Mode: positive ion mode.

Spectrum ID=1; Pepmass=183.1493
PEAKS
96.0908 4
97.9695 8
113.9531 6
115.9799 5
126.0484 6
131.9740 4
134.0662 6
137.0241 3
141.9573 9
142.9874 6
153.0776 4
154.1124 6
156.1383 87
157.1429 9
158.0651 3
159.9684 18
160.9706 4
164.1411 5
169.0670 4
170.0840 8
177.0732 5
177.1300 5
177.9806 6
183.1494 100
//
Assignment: Ion C10H19N2O+, likely [M+H]+ of C10H18N2O; structure open. This scan alone may not settle the call. It comes off at 268 s.
Peak formulas, by exact mass: m/z 156.1383 C9H18NO+ (loss of HCN); m/z 183.1494 C10H19N2O+ precursor

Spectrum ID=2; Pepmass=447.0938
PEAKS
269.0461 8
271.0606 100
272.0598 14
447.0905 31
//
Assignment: Tentative composition C21H19O11+. Likely class: Flavonoids. It comes off at 268 s.
Peak formulas, by exact mass: m/z 269.0461 C15H9O5+ (loss of C6H10O6); m/z 271.0606 C15H11O5+ (loss of C6H8O6); m/z 447.0905 C21H19O11+ precursor
Structure candidates for C21H18O11 [M+H]+, most likely first: apigenin-7-O-glucuronide, O=C(O)C1OC(Oc2cc(O)c3c(=O)cc(-c4ccc(O)cc4)oc3c2)C(O)C(O)C1O 19%; O=C(O)C1C(O)OC(Oc2cc3oc(-c4ccccc4)cc(=O)c3c(O)c2O)C(O)C1O 4%; none of these 77%

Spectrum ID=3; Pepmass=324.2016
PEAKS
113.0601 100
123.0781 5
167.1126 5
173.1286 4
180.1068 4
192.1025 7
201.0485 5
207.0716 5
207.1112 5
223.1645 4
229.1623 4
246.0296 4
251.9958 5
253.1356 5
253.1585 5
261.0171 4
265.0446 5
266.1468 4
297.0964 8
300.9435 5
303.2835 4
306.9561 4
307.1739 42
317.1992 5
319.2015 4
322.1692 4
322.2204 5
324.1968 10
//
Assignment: Neutral losses: NH3 to 307.1739. Tentative formulas, best first: C14H30NO7+ (score 0.50, explains 38%); C18H30NO2S+ (score 0.13, explains 41%). It comes off at 270 s.

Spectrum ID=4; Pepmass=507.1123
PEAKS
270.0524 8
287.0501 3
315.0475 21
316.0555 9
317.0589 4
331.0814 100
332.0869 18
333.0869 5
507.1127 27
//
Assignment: Ion C23H23O13+, likely [M+H]+ of C23H22O13; structure open. Likely class: Flavonoids. It comes off at 280 s.
Peak formulas, by exact mass: m/z 315.0475 C16H11O7+ (loss of C7H12O6); m/z 331.0814 C17H15O7+ (loss of C6H8O6); m/z 507.1127 C23H23O13+ precursor
Structure candidates for C23H22O13 [M+H]+, most likely first: 7-GlcA tricin, COc1cc(-c2cc(=O)c3c(O)cc(OC4OC(C(=O)O)C(O)C(O)C4O)cc3o2)cc(OC)c1O 13%; none of these 87%

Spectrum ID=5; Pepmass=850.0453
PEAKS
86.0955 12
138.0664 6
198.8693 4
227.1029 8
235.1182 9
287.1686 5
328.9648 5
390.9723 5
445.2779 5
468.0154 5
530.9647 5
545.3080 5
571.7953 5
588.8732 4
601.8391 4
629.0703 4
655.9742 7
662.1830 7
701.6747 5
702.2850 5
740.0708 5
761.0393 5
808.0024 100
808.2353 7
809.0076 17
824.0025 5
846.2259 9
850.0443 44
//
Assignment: Neutral losses: C3H6 to 808.0024. It comes off at 294 s.

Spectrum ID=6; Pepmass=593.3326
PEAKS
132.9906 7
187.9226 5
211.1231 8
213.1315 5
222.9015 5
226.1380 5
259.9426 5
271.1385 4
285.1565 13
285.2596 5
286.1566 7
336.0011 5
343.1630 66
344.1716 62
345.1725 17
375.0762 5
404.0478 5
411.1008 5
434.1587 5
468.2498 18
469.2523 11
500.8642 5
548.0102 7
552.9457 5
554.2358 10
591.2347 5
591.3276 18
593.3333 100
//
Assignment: Ion C33H45N4O6+, likely [M+H]+ of C33H44N4O6; structure open. Likely class: Tetrapyrroles and derivatives. This scan alone may not settle the call. It comes off at 309 s.
Peak formulas, by exact mass: m/z 211.1231 C14H15N2+; m/z 226.1380 C7H20N3O5+; m/z 271.1385 C11H19N4O4+; m/z 285.1565 C12H21N4O4+; m/z 285.2596 C21H33+; m/z 434.1587 C25H24NO6+ (loss of C8H21N3); m/z 469.2523 C30H33N2O3+ (loss of C3H12N2O3)
Structure candidates for C33H44N4O6 [M+H]+, most likely first: CCC1=C(C)C(=O)NC1CC1=NC(=Cc2[nH]c(CC3NC(=O)C(CC)C3C)c(C)c2CCC(=O)O)C(CCC(=O)O)=C1C (in silico) 10%; CCC=C(C)C(Cc1[nH]c(C=C2N=C(CC3NC(=O)C(C)=C3CC)C(C)=C2CCC(=O)O)c(CCC(=O)O)c1C)NC=O 3%; none of these 87%

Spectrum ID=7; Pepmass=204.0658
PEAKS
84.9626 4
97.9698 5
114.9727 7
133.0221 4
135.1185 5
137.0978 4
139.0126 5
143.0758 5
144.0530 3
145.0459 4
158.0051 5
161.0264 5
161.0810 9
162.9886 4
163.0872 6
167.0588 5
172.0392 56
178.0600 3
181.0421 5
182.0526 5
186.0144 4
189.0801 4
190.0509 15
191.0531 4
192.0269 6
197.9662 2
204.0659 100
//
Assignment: Ion C11H10NO3+, likely [M+H]+ of C11H9NO3; structure open. It comes off at 312 s.
Peak formulas, by exact mass: m/z 172.0392 C10H6NO2+ (loss of CH4O); m/z 190.0509 C10H8NO3+ (loss of CH2); m/z 204.0659 C11H10NO3+ precursor
Structure candidates for C11H9NO3 [M+H]+, most likely first: COC(=O)c1c[nH]c(=O)c2ccccc12 15%; methyl 4-oxo-1H-quinoline-3-carboxylate, COC(=O)c1c[nH]c2ccccc2c1=O 7%; none of these 78%

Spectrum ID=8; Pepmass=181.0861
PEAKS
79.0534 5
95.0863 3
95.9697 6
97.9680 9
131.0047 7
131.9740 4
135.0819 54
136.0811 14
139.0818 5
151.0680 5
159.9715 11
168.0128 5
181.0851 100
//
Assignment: Ion C10H13O3+, likely [M+H]+ of C10H12O3; structure open. It comes off at 316 s.

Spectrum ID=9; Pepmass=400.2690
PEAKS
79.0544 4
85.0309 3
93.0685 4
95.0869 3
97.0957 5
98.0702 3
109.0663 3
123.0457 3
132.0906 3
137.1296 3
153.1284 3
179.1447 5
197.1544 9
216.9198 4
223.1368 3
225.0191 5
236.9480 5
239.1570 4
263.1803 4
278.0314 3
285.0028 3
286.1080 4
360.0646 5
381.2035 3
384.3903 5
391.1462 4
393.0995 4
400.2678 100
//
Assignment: Not annotated. It comes off at 321 s.

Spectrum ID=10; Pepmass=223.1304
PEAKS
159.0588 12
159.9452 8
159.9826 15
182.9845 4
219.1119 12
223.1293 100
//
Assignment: The ion is C11H20NaO3+. Another ion of the same compound would help confirm this. It comes off at 332 s.

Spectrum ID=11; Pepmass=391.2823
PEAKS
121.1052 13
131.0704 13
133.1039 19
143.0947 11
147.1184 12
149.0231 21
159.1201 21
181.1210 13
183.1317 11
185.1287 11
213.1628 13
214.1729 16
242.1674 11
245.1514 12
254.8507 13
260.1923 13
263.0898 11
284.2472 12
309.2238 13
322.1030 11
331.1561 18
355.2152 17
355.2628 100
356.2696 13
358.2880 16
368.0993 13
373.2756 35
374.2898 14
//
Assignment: Tentative composition C24H39O4+. It comes off at 336 s.

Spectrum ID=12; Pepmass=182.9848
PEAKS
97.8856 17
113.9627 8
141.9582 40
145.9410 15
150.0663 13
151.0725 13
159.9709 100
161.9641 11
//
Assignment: Likely inorganic or metal-containing ion. It comes off at 346 s.

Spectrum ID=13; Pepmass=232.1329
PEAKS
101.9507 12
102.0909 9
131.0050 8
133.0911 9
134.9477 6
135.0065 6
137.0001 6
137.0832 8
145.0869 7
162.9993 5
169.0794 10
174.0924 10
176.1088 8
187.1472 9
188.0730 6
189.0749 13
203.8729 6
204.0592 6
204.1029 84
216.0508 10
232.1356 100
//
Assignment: Neutral losses: C2H4 to 204.1029. Tentative formulas, best first: C14H18NO2+ (score 0.43, explains 29%). It comes off at 351 s.

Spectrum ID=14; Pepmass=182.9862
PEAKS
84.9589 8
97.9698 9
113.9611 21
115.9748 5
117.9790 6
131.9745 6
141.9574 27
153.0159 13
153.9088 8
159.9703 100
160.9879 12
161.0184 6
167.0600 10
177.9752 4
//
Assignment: Likely inorganic or metal-containing ion. It comes off at 386 s.

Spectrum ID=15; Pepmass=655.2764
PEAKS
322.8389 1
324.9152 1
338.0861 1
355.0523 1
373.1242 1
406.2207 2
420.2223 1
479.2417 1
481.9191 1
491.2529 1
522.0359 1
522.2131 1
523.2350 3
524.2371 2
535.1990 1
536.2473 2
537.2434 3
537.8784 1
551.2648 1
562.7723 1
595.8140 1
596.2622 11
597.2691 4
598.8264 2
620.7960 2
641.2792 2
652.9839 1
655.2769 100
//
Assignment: Neutral losses: C5H8O4 to 523.2350, C6H8O6 to 479.2417. It comes off at 390 s.

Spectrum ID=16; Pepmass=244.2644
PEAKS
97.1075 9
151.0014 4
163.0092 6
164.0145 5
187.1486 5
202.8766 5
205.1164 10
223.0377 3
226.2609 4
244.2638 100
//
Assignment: Tentative composition C15H34NO+. This scan alone may not settle the call. It comes off at 410 s.

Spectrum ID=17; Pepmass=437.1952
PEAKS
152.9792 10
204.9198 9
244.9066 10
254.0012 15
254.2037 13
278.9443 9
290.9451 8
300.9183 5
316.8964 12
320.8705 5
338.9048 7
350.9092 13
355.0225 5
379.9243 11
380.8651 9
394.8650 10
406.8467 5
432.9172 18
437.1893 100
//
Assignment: Tentative composition C24H30NaO6+. Another ion of the same compound would help confirm this. It comes off at 418 s.

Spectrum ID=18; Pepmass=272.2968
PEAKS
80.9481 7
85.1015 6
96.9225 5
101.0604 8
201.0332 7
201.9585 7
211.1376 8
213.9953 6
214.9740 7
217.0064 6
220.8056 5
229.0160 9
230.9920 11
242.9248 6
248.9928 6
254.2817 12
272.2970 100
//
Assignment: Tentative composition C17H38NO+. This scan alone may not settle the call. It comes off at 467 s.

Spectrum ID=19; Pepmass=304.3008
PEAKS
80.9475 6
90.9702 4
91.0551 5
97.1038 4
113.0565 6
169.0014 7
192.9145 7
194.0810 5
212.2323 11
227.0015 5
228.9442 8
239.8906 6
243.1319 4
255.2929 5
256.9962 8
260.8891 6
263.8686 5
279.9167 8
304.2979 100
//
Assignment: Tentative composition C21H38N+. It comes off at 480 s.

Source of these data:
Organism: Mus musculus
Acquired on: Bruker impact HD (Q-TOF)
Preparation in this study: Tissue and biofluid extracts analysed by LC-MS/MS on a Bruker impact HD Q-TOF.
Treatment: poly(I:C) (maternal immune stimulation)
Time: embryonic day 17.5
Material: urine
Data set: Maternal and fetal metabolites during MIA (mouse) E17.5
